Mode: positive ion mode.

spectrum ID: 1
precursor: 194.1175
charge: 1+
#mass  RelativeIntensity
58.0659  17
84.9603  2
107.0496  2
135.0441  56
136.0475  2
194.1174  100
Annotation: Tentatively (4-carboxyphenyl)methyl-trimethylazanium, C[N+](C)(C)Cc1ccc(C(=O)O)cc1 (C11H16NO2, [M]+). Elutes at 3 s.
Peak formulas, by exact mass: m/z 58.0659 C3H8N+ (loss of C8H8O2) | m/z 135.0441 C8H7O2+ (loss of C3H9N) | m/z 194.1174 C11H16NO2+ precursor
Ranked candidates for C11H16NO2 [M]+: (4-carboxyphenyl)methyl-trimethylazanium, C[N+](C)(C)Cc1ccc(C(=O)O)cc1, p=58% | (3-carboxyphenyl)methyl-trimethylazanium, C[N+](C)(C)Cc1cccc(C(=O)O)c1, p=6% | other, p=36%

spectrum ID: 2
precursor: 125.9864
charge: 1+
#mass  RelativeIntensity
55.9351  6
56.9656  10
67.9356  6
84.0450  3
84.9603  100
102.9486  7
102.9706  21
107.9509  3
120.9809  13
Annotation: Likely calcium adduct ion: CaC3H4NO2+. Elutes at 4 s.

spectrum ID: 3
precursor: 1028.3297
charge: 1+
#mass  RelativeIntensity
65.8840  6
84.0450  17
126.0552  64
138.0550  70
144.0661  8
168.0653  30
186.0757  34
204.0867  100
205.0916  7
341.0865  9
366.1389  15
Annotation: Tentative composition C38H62NO31+. Class: Organooxygen compounds. Elutes at 13 s.
Peak formulas, by exact mass: m/z 84.0450 C4H6NO+ | m/z 126.0552 C6H8NO2+ | m/z 138.0550 C7H8NO2+ | m/z 144.0661 C6H10NO3+ | m/z 168.0653 C8H10NO3+ | m/z 186.0757 C8H12NO4+ | m/z 204.0867 C8H14NO5+ | m/z 341.0865 C15H17O9+ | m/z 366.1389 C14H24NO10+

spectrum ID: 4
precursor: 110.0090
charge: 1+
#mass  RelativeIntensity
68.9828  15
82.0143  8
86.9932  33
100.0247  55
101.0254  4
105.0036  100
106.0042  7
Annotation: Likely magnesium adduct ion: MgC3H4NO2+. Elutes at 13 s.

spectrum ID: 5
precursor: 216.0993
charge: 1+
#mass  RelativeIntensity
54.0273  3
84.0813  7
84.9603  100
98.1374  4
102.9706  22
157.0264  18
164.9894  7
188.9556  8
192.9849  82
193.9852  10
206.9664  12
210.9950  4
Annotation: Tentative composition C11H15NNaO2+. This scan alone may not settle the call. Much of the strong signal is not assigned to this ion. Elutes at 14 s.

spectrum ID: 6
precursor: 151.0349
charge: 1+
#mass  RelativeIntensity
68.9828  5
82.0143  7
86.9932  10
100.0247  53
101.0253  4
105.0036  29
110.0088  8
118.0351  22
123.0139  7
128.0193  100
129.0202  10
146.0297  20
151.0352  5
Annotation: Likely magnesium adduct ion: MgC5H7N2O2+. Elutes at 14 s.

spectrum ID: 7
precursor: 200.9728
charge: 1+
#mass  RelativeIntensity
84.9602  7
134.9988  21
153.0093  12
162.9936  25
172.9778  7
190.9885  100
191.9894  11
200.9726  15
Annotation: Likely magnesium adduct ion: MgC8H3NO2S+. Elutes at 14 s.

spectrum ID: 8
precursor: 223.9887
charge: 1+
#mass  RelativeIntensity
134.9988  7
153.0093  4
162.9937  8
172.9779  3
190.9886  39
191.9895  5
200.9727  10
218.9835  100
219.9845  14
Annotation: Likely metal adduct ion. Elutes at 15 s.

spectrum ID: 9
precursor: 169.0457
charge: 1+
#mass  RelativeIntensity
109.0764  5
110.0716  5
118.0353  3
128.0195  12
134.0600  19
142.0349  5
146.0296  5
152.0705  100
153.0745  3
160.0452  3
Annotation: Likely magnesium adduct ion: MgC5H9N2O3+. This scan alone may not settle the call. Elutes at 15 s.

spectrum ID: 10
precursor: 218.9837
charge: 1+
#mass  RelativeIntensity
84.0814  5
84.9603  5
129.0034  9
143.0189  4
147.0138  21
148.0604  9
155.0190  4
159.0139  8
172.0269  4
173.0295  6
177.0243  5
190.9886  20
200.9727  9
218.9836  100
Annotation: Likely inorganic or metal-containing ion. This scan alone may not settle the call. Elutes at 16 s.

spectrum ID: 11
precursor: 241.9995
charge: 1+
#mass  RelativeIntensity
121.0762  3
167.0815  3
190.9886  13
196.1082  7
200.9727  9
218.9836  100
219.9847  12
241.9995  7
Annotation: Likely inorganic or metal-containing ion. Elutes at 16 s.

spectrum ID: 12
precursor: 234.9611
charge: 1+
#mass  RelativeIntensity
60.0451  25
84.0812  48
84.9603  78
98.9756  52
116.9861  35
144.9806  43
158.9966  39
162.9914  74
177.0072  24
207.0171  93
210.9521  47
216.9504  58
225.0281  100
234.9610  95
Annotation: Likely inorganic or metal-containing ion. This scan alone may not settle the call. Elutes at 16 s.

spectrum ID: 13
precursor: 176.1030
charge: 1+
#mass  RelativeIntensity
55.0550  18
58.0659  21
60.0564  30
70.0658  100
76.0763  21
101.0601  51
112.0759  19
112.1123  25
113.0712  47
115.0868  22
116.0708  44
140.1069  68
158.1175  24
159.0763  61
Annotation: Likely Citrulline, NC(=O)NCCCC(N)C(=O)O (C6H13N3O3, [M+H]+). Class: Carboxylic acids and derivatives. Elutes at 17 s.
Peak formulas, by exact mass: m/z 55.0550 C4H7+ (loss of C2H7N3O3) | m/z 58.0659 C3H8N+ (loss of C3H6N2O3) | m/z 70.0658 C4H8N+ (loss of C2H6N2O3) | m/z 76.0763 C3H10NO+ (loss of C3H4N2O2) | m/z 101.0601 C5H9O2+ (loss of CH5N3O) | m/z 113.0712 C5H9N2O+ (loss of CH5NO2) | m/z 115.0868 C5H11N2O+ (loss of CH3NO2) | m/z 116.0708 C5H10NO2+ (loss of CH4N2O) | m/z 159.0763 C6H11N2O3+ (loss of NH3)
Ranked candidates for C6H13N3O3 [M+H]+: Citrulline, NC(=O)NCCCC(N)C(=O)O, p=87% | other, p=13%

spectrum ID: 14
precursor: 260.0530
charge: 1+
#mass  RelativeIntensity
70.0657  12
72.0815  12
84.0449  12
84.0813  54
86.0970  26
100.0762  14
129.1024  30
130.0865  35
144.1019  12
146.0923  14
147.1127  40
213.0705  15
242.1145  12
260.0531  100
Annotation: Tentative composition C8H15KNO6+. This ion alone may not settle the call. Elutes at 17 s.

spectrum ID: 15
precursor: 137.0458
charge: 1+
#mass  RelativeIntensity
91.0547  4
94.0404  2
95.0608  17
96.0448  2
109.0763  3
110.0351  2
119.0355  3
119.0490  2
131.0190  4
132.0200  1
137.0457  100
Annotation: Likely formula C5H4N4O ([M+H]+, ion C5H5N4O+). Elutes at 17 s.

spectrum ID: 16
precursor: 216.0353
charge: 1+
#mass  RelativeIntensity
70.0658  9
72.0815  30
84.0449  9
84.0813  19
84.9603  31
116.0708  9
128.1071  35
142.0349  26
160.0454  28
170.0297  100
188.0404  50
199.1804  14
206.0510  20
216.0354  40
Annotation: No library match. No confident formula. Losses from the precursor: CO to 188.0404, CH2O2 to 170.0297, C2H2O3 to 142.0349. Elutes at 17 s.

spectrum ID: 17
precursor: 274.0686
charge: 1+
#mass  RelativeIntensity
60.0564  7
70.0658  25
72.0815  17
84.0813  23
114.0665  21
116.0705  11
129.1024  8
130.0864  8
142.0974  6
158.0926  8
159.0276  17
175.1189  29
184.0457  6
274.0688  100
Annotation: Tentative composition C9H17KNO6+. This ion alone may not settle the call. Elutes at 18 s.

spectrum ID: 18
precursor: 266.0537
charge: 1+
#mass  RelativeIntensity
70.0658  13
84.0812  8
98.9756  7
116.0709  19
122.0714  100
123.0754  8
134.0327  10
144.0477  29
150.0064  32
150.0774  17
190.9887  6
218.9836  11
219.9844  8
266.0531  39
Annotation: Tentatively Deoxycytidine, N=c1ccn(C2CC(O)C(CO)O2)c(O)n1 (C9H13N3O4, [M+K]+). This scan alone may not settle the call. Elutes at 18 s.
Peak formulas, by exact mass: m/z 70.0658 C4H8N+ (loss of C5H5KN2O4) | m/z 84.0812 C5H10N+ (loss of C4H3KN2O4) | m/z 116.0709 C5H10NO2+ (loss of C4H3KN2O2) | m/z 122.0714 C6H8N3+ (loss of C3H5KO4) | m/z 150.0064 C4H5KN3O+ (loss of C5H8O3) | m/z 266.0531 C9H13KN3O4+ precursor
Ranked candidates for C9H13N3O4 [M+K]+: Deoxycytidine, N=c1ccn(C2CC(O)C(CO)O2)c(O)n1, p=55% | other, p=45%

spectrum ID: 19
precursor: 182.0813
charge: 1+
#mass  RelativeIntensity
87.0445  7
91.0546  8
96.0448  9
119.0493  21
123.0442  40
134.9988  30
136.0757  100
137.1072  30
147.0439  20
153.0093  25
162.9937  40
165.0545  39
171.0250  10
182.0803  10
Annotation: Likely Tyrosine, NC(Cc1ccc(O)cc1)C(=O)O (C9H11NO3, [M+H]+). Elutes at 19 s.
Peak formulas, by exact mass: m/z 87.0445 C4H7O2+ (loss of C5H5NO) | m/z 91.0546 C7H7+ benzyl/tropylium | m/z 96.0448 C5H6NO+ (loss of C4H6O2) | m/z 119.0493 C8H7O+ (loss of CH5NO2) | m/z 123.0442 C7H7O2+ (loss of C2H5NO) | m/z 136.0757 C8H10NO+ tyrosine immonium | m/z 147.0439 C9H7O2+ (loss of H2O + NH3) | m/z 165.0545 C9H9O3+ (loss of NH3) | m/z 182.0803 C9H12NO3+ precursor
Ranked candidates for C9H11NO3 [M+H]+: Tyrosine, NC(Cc1ccc(O)cc1)C(=O)O, p=77% | other, p=23%

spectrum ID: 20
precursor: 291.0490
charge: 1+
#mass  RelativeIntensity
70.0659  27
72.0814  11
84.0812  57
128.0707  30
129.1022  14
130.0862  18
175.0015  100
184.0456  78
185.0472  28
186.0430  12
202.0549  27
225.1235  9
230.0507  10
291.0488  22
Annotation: Tentative composition C10H12KN4O4+. This ion alone may not settle the call. Elutes at 19 s.
Peak formulas, by exact mass: m/z 70.0659 C4H8N+ | m/z 72.0814 C4H10N+ | m/z 84.0812 C5H10N+ | m/z 128.0707 C6H10NO2+ (loss of C4H2KN3O2) | m/z 175.0015 C5H4KN4O+ (loss of C5H8O3) | m/z 186.0430 C8H9KN3+ (loss of C2H3NO4) | m/z 291.0488 C10H12KN4O4+ precursor

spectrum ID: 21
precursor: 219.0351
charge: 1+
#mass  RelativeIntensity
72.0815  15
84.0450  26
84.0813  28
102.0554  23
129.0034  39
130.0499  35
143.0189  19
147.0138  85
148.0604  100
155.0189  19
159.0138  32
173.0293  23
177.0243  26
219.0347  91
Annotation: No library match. No confident formula. Losses from the precursor: C2H2O to 177.0243, CH2O2 to 173.0293, C2H4O2 to 159.0138, CH2O2 + H2O to 155.0189. Elutes at 19 s.

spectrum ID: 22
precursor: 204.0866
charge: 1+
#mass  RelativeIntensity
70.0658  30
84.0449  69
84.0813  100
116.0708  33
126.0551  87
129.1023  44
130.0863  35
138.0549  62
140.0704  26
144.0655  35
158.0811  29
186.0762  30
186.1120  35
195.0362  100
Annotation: Ion formula C8H14NO5+; adduct and structure open. May be an in-source fragment. Elutes at 20 s.
Peak formulas, by exact mass: m/z 70.0658 C4H8N+ (loss of C4H6O5) | m/z 84.0449 C4H6NO+ (loss of C4H8O4) | m/z 84.0813 C5H10N+ (loss of C3H4O5) | m/z 116.0708 C5H10NO2+ (loss of C3H4O3) | m/z 126.0551 C6H8NO2+ (loss of C2H6O3) | m/z 130.0863 C6H12NO2+ (loss of C2H2O3) | m/z 138.0549 C7H8NO2+ (loss of CH6O3) | m/z 140.0704 C7H10NO2+ (loss of CH2O2 + H2O) | m/z 144.0655 C6H10NO3+ (loss of C2H4O2) | m/z 158.0811 C7H12NO3+ (loss of CH2O2) | m/z 186.0762 C8H12NO4+ (loss of H2O)

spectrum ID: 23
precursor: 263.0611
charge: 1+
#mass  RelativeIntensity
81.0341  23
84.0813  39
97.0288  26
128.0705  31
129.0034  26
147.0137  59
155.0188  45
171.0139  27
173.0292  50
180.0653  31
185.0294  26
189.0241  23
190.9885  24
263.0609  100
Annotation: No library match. No confident formula. Elutes at 20 s.

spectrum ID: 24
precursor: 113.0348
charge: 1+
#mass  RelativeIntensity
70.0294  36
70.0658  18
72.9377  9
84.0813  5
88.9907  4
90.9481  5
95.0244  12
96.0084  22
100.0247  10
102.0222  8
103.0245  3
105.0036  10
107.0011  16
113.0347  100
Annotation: Likely formula C4H4N2O2 ([M+H]+, ion C4H5N2O2+). Elutes at 20 s.

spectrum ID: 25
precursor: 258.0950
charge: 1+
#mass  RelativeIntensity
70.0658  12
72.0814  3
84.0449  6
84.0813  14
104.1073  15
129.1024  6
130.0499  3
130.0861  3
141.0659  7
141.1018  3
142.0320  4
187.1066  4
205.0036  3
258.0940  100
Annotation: Likely formula C9H17NO6 ([M+Na]+, ion C9H17NNaO6+). This ion alone may not settle the call. Elutes at 20 s.
Peak formulas, by exact mass: m/z 70.0658 C4H8N+ (loss of C5H9NaO6) | m/z 72.0814 C4H10N+ (loss of C5H7NaO6) | m/z 84.0449 C4H6NO+ (loss of C5H11NaO5) | m/z 84.0813 C5H10N+ (loss of C4H7NaO6) | m/z 104.1073 C5H14NO+ (loss of C4H3NaO5) | m/z 130.0499 C5H8NO3+ (loss of C4H9NaO3) | m/z 130.0861 C6H12NO2+ (loss of C3H5NaO4) | m/z 258.0940 C9H17NNaO6+ precursor

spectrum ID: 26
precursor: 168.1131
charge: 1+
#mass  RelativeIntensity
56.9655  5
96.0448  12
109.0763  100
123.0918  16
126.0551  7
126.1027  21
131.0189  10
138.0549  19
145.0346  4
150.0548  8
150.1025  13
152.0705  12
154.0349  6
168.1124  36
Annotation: Likely formula C8H13N3O ([M+H]+, ion C8H14N3O+). Elutes at 20 s.
Peak formulas, by exact mass: m/z 96.0448 C5H6NO+ (loss of C3H8N2) | m/z 109.0763 C6H9N2+ (loss of C2H5NO) | m/z 123.0918 C7H11N2+ (loss of CH3NO) | m/z 126.1027 C6H12N3+ (loss of C2H2O) | m/z 150.1025 C8H12N3+ (loss of H2O) | m/z 168.1124 C8H14N3O+ precursor

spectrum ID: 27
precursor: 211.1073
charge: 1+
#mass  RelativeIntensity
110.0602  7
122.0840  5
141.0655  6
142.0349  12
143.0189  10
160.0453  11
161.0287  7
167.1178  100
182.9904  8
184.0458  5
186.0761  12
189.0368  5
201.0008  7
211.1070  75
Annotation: Tentative composition C10H15N2O3+. Elutes at 20 s.
Peak formulas, by exact mass: m/z 110.0602 C6H8NO+ (loss of C4H7NO2) | m/z 141.0655 C6H9N2O2+ (loss of C4H6O) | m/z 167.1178 C9H15N2O+ (loss of CO2) | m/z 211.1070 C10H15N2O3+ precursor

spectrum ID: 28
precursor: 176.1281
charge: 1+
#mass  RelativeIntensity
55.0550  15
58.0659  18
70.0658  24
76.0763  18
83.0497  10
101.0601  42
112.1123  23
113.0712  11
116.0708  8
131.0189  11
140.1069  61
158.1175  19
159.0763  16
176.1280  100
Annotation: Tentatively 5-(2-hydroxypropylamino)pentanoic acid, CC(O)CNCCCCC(=O)O (C8H17NO3, [M+H]+). Elutes at 21 s.
Peak formulas, by exact mass: m/z 55.0550 C4H7+ (loss of C4H11NO3) | m/z 58.0659 C3H8N+ (loss of C5H10O3) | m/z 70.0658 C4H8N+ (loss of C4H10O3) | m/z 76.0763 C3H10NO+ (loss of C5H8O2) | m/z 83.0497 C5H7O+ (loss of C3H11NO2) | m/z 101.0601 C5H9O2+ (loss of C3H9NO) | m/z 112.1123 C7H14N+ (loss of CH2O2 + H2O) | m/z 116.0708 C5H10NO2+ (loss of C3H8O) | m/z 140.1069 C8H14NO+ (loss of 2 H2O) | m/z 158.1175 C8H16NO2+ (loss of H2O) | m/z 176.1280 C8H18NO3+ precursor
Ranked candidates for C8H17NO3 [M+H]+: 5-(2-hydroxypropylamino)pentanoic acid, CC(O)CNCCCCC(=O)O, p=62% | 5-(3-hydroxypropylamino)pentanoic acid, O=C(O)CCCCNCCCO, p=9% | other, p=29%

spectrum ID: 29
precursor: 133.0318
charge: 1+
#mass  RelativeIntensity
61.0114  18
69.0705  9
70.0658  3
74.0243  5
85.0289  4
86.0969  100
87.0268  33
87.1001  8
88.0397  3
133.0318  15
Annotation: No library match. No confident formula. Losses from the precursor: CH2O2 to 87.0268. By mass alone: 69.0705 C5H9+. Elutes at 21 s.

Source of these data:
Organism or sample type: Rattus norvegicus
MS platform: Q Exactive
Study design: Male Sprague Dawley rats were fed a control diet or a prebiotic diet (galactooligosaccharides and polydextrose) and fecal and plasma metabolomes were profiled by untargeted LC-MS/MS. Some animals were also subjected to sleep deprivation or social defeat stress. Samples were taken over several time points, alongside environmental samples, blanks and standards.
Sample metadata: treatment: control diet; strain: Sprague Dawley; latitude and longitude as deposited: 42.06 N, 87.67 W; method: C18 reverse phase, positive mode, Q Exactive; extract: methanol-water methanol-water (1:1); material: feces; time: time point 2
Project: ONR Primary - Stool and Plasma
Keywords: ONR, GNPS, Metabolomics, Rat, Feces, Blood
